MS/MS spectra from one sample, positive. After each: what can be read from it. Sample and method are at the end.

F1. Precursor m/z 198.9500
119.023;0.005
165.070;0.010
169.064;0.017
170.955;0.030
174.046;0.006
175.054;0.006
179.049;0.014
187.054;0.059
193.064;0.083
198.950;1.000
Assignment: Ion formula probably C6H4BrN2O+. Another ion of the same compound would help confirm this. tR 241 s.

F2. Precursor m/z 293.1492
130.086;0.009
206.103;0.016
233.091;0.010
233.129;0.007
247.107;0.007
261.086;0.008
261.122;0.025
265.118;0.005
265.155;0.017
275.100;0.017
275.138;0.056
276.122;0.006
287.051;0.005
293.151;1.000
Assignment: Precursor loses H2O to 275.138, CO to 265.155, CH4O to 261.122, C2H6O to 247.107. By mass alone: 130.086 C6H12NO2+. Formula: undetermined. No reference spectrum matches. tR 174 s.

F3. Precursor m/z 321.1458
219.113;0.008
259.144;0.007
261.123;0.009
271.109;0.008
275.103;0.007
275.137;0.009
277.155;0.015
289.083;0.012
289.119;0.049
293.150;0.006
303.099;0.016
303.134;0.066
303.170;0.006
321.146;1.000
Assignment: Precursor loses H2O to 303.134, CH4O to 289.119, CO2 to 277.155, C2H4O2 to 261.123. Candidate ion formulas, none certain: C14H26O6P+ 0.75; C19H22NaO3+ 0.22. The first would be C14H25O6P as [M+H]+. If C14H26O6P+: peaks explained: 303.134 C14H24O5P+, 293.150 C13H26O5P+, 289.119 C13H22O5P+, 277.155 C13H26O4P+, 275.103 C12H20O5P+, 271.109 C13H20O4P+, 261.123 C12H22O4P+, 259.144 C13H24O3P+, 219.113 C10H20O3P+. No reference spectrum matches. tR 167 s.

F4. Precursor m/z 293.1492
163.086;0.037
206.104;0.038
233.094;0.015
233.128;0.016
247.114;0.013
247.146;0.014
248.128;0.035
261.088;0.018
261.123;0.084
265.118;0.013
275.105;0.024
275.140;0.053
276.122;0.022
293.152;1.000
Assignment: Precursor loses NH3 to 276.122, CH4O to 261.123, CH3NO to 248.128, C2H4O2 to 233.128. Formula: undetermined. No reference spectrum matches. tR 200 s.

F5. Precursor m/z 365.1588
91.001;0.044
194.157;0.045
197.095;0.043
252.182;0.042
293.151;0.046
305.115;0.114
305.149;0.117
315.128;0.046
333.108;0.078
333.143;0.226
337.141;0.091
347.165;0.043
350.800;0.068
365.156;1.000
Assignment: Ion formula probably C19H25O7+. This scan alone may not settle the call. tR 337 s.

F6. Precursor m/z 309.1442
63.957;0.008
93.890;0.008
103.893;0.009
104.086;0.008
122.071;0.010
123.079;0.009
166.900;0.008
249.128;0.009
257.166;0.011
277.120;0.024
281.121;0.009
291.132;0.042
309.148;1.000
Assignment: Precursor loses H2O to 291.132. By mass alone: 122.071 C6H8N3+. Formula: undetermined. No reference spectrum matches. tR 165 s.

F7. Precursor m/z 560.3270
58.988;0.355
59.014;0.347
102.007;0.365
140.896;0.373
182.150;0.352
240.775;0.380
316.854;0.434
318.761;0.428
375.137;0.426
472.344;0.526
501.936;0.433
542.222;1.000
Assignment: Composition C24H50NO13+; not identified further. This scan alone may not settle the call. tR 225 s.

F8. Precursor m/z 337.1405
247.144;0.008 [C14H19N2O2+]
261.123;0.010 [C14H17N2O3+]
275.138;0.016 [C15H19N2O3+]
277.118;0.010 [C14H17N2O4+]
287.141;0.005
291.133;0.007 [C15H19N2O4+]
293.149;0.010 [C15H21N2O4+]
305.113;0.048
305.148;0.009
319.128;0.052 [C16H19N2O5+]
319.167;0.011
320.180;0.007
337.140;1.000 [C16H21N2O6+ precursor]
Assignment: Ion formula probably C16H21N2O6+. tR 163 s.

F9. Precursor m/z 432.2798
89.059;0.874 [C4H9O2+ from *CCOCCO]
107.070;0.085 [C4H11O3+ from *OCCOCCO]
133.085;1.000 [C6H13O3+ from *CCOCCOCCO]
177.112;0.226 [C8H17O4+ from *CCOCCOCCOCCO]
327.203;0.042
415.253;0.059 [C18H39O10+]
Assignment: [M+NH4]+ of C18H38O10, probably Nonaethylene glycol, OCCOCCOCCOCCOCCOCCOCCOCCOCCO. Likely class: Organooxygen compounds. tR 204 s.
Possible structures for C18H38O10 [M+NH4]+ (probability): 0.86 Nonaethylene glycol, OCCOCCOCCOCCOCCOCCOCCOCCOCCO; 0.14 not listed

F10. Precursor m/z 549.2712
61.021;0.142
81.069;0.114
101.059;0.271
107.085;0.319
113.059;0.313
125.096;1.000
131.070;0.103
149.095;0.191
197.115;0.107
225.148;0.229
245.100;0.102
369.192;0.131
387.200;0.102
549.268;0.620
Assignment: By mass alone: 149.095 C10H13O+, 131.070 C6H11O3+, 125.096 C8H13O+, 113.059 C6H9O2+, 107.085 C8H11+, 101.059 C5H9O2+, 81.069 C6H9+. Formula: undetermined. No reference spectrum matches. tR 342 s.

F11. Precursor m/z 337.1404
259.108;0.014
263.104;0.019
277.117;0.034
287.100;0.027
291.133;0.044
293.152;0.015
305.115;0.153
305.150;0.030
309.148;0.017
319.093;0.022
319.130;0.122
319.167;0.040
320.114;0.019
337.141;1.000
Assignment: Ion formula probably C19H22NaO4+. This scan alone may not settle the call. tR 179 s.

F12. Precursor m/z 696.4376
87.044;0.158 [C4H7O2+]
89.059;1.000 [C4H9O2+ from *CCOCCO]
107.070;0.103 [C4H11O3+ from *OCCOCCO]
130.086;0.041
131.070;0.075 [C6H11O3+]
133.085;0.932 [C6H13O3+ from *CCOCCOCCO]
175.097;0.049
177.112;0.176 [C8H17O4+ from *CCOCCOCCOCCO]
Assignment: [M+NH4]+ of C30H62O16, probably HO-PEG15-OH, OCCOCCOCCOCCOCCOCCOCCOCCOCCOCCOCCOCCOCCOCCOCCO. Likely class: Organooxygen compounds. tR 267 s.
Possible structures for C30H62O16 [M+NH4]+ (probability): 0.88 HO-PEG15-OH, OCCOCCOCCOCCOCCOCCOCCOCCOCCOCCOCCOCCOCCOCCOCCO; 0.12 not listed

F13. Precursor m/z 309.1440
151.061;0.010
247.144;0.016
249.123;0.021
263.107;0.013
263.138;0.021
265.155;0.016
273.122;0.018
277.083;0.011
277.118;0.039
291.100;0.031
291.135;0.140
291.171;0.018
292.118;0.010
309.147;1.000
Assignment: Precursor loses CH4O to 277.118, 2 H2O to 273.122, CH2O2 to 263.138, C2H4O2 to 249.123. Formula: undetermined. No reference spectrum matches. tR 172 s.

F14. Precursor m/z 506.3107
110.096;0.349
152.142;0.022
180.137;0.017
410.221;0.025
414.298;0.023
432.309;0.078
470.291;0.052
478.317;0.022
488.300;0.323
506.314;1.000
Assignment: Precursor loses H2O to 488.300, C2H2O3 to 432.309. Candidate ion formulas, none certain: C28H44NO7+ 0.93. The first would be C28H43NO7 as [M+H]+. If C28H44NO7+: fragment formulas: 488.300 C28H42NO6+, 432.309 C26H42NO4+, 414.298 C26H40NO3+, 180.137 C11H18NO+, 152.142 C10H18N+, 110.096 C7H12N+. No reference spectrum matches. tR 326 s.

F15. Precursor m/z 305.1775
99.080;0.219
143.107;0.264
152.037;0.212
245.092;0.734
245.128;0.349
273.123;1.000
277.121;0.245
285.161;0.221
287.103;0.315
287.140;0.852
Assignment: By mass alone: 143.107 C8H15O2+, 99.080 C6H11O+. Formula: undetermined. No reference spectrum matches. tR 213 s.

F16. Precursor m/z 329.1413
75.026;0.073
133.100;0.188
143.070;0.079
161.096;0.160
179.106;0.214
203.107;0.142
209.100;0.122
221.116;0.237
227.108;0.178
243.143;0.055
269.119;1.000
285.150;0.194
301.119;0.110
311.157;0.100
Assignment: Precursor loses CO2 to 285.150, C2H4O2 to 269.119. By mass alone: 143.070 C7H11O3+, 133.100 C10H13+. Candidate ion formulas, none certain: C16H25O5S+ 0.32. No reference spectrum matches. tR 187 s.

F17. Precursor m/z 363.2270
95.085;0.011 [C7H11+]
105.069;0.031 [C8H9+]
109.100;0.012 [C8H13+]
118.049;0.019 [C4H8NO3+]
119.085;0.014 [C9H11+]
211.147;0.009 [C16H19+]
229.157;0.021 [C16H21O+]
245.153;0.021 [C16H21O2+]
246.184;0.027 [C16H24NO+]
319.200;0.127 [C18H27N2O3+]
331.130;0.022
331.166;0.010
345.143;0.025
363.228;1.000 [C20H31N2O4+ precursor]
Assignment: Ion formula probably C20H31N2O4+. tR 215 s.

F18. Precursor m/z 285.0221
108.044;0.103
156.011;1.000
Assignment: Formula: undetermined. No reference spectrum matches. tR 257 s.

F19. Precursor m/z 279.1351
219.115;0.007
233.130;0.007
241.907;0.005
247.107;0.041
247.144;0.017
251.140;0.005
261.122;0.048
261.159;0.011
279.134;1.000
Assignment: Precursor loses CO to 251.140, CH2O2 to 233.130. Formula: undetermined. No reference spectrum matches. tR 181 s.

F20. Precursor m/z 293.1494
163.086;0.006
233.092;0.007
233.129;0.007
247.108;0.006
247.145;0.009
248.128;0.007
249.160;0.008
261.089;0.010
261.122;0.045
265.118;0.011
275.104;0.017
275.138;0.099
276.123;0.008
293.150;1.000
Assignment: Precursor loses H2O to 275.138, C2H4 to 265.118, CH4O to 261.122. Candidate ion formulas, none certain: C15H21N2O4+ 0.93. The first would be C15H20N2O4 as [M+H]+. If C15H21N2O4+: assigned ions: 275.138 C15H19N2O3+, 261.122 C14H17N2O3+, 249.160 C14H21N2O2+, 247.108 C13H15N2O3+, 163.086 C9H11N2O+. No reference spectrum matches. tR 184 s.

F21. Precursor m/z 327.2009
89.059;1.000 [C4H9O2+ from *CCOCCO]
107.070;0.117 [C4H11O3+ from *OCCOCCO]
133.085;0.913 [C6H13O3+ from *CCOCCOCCO]
177.112;0.166 [C8H17O4+ from *CCOCCOCCOCCO]
309.146;0.055
327.198;0.303 [C14H31O8+ precursor]
Assignment: [M+H]+ of C14H30O8, probably heptaethylene glycol, OCCOCCOCCOCCOCCOCCOCCO. Likely class: Organooxygen compounds. tR 177 s.
Possible structures for C14H30O8 [M+H]+ (probability): 0.87 heptaethylene glycol, OCCOCCOCCOCCOCCOCCOCCO; 0.13 not listed

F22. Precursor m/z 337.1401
274.108;0.015
277.117;0.048 [C14H17N2O4+]
287.102;0.023 [C15H15N2O4+]
287.136;0.019
291.134;0.049
292.115;0.017
293.150;0.015
301.116;0.025
305.112;0.113 [C15H17N2O5+]
305.148;0.047
319.091;0.024
319.127;0.135 [C16H19N2O5+]
319.164;0.055
337.139;1.000 [C16H21N2O6+ precursor]
Assignment: Ion formula probably C16H21N2O6+. tR 175 s.

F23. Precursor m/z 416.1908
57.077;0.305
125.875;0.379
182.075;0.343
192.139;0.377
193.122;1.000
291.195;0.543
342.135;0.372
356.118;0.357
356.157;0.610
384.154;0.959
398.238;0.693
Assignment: Ion formula probably C19H30NO9+. Another ion of the same compound would help confirm this. tR 297 s.

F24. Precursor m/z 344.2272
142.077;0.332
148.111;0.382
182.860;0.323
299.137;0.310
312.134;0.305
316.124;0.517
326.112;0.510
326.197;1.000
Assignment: Composition C14H34NO8+; not identified further. This scan alone may not settle the call. tR 175 s.

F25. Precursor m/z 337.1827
105.069;0.014 [C8H9+]
117.037;0.012 [C5H9OS+]
117.070;0.012 [C9H9+]
125.096;0.016 [C8H13O+]
129.036;0.042 [C6H9OS+]
137.041;0.014 [C8H9S+]
143.085;0.021 [C11H11+]
145.101;0.021 [C11H13+]
151.057;0.013 [C9H11S+]
171.116;0.046 [C13H15+]
219.120;0.013 [C14H19S+]
277.161;0.083 [C17H25OS+]
295.172;0.248 [C17H27O2S+]
337.182;1.000 [C19H29O3S+ precursor]
Assignment: Ion formula probably C19H29O3S+. tR 313 s.

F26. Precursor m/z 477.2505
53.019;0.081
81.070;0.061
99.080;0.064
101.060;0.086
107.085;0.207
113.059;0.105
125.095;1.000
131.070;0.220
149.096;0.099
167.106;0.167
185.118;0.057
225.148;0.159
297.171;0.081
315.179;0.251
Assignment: By mass alone: 149.096 C10H13O+, 131.070 C6H11O3+, 125.095 C8H13O+, 113.059 C6H9O2+, 107.085 C8H11+, 101.060 C5H9O2+, 99.080 C6H11O+, 81.070 C6H9+. Formula: undetermined. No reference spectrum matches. tR 321 s.

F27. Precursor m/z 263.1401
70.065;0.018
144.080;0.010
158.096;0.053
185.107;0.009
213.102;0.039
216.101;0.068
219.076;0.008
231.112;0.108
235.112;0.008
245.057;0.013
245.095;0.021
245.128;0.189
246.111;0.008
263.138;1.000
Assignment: Precursor loses H2O to 245.128, CH4O to 231.112. By mass alone: 158.096 C11H12N+, 144.080 C10H10N+, 70.065 C4H8N+. Formula: undetermined. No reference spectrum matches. tR 163 s.

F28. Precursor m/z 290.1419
99.044;0.505 [C5H7O2+]
231.068;0.079 [C10H15O4S+]
290.141;1.000 [C13H24NO4S+ precursor]
Assignment: Composition C13H24NO4S+; not identified further. This scan alone may not settle the call. tR 194 s.

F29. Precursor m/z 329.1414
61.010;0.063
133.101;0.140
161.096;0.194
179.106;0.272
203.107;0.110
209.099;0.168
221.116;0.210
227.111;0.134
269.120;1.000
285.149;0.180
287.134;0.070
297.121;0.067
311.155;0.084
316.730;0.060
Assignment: Precursor loses C2H4O2 to 269.120. By mass alone: 133.101 C10H13+. Candidate ion formulas, none certain: C16H25O5S+ 0.28. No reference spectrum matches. tR 188 s.

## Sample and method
Source given for the study: environmental samples
Mass spectrometer: LTQ Orbitrap Elite
Study design: Marine dissolved organic matter was collected from a pier over a diel cycle in 2022 and profiled by non-targeted LC-MS/MS in positive mode.
Extract: PPL solid-phase extraction
Material: seawater dissolved organic matter
Method: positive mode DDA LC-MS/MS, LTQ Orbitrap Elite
Setting: coastal pier, diel sampling
Title: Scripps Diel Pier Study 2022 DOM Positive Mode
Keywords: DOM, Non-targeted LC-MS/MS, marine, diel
